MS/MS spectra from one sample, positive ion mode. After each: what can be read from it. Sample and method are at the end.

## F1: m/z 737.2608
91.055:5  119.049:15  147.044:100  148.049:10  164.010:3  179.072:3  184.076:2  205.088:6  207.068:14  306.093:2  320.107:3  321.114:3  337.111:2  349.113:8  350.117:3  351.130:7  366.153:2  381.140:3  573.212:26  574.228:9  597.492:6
Fragments with one fitting formula: 91.055 C7H7+. Formula: undetermined. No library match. RT 285 s.

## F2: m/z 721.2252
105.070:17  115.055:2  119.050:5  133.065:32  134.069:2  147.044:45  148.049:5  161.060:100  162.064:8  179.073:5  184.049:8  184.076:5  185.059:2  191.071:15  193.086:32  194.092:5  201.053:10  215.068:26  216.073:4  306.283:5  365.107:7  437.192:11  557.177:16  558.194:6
Tentatively Dadahol A, COc1cc(C(O)C(COC(=O)C=Cc2ccc(O)cc2)Oc2c(OC)cc(C=CCOC(=O)C=Cc3ccc(O)cc3)cc2OC)ccc1O (C39H38O12, [M+Na]+). Confidence 0.65. RT 289 s.
Ranked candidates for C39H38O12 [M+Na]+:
  Dadahol A, COc1cc(C(O)C(COC(=O)C=Cc2ccc(O)cc2)Oc2c(OC)cc(C=CCOC(=O)C=Cc3ccc(O)cc3)cc2OC)ccc1O: 0.65
  COc1cc(C(OC(=O)C=Cc2ccc(O)cc2)C(COC(=O)C=Cc2ccc(O)cc2)Oc2c(OC)cc(C=CCO)cc2OC)ccc1O (in silico): 0.03
  not listed: 0.32
Annotated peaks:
  105.070: C8H9+
  133.065: C9H9O+
  147.044: C9H7O2+
  161.060: C10H9O2+
  191.071: C11H11O3+
  193.086: C11H13O3+
  201.053: C10H10NaO3+
  215.068: C11H12NaO3+
  557.177: C30H30NaO9+

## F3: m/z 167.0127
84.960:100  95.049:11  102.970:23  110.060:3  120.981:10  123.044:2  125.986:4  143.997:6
Reads as calcium adduct ion (CaC5H7N2O2+). Confidence 0.89. RT 291 s.

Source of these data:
Species: Zea mays with Bacillus subtilis
Acquired on: Q-Exactive
Preparation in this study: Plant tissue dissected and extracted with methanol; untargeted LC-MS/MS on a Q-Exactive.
Treatment: Bacillus subtilis inoculation
Extract: methanol
Material: corn plant tissue
Title: Corn-Bacillus Interaction V
Keywords: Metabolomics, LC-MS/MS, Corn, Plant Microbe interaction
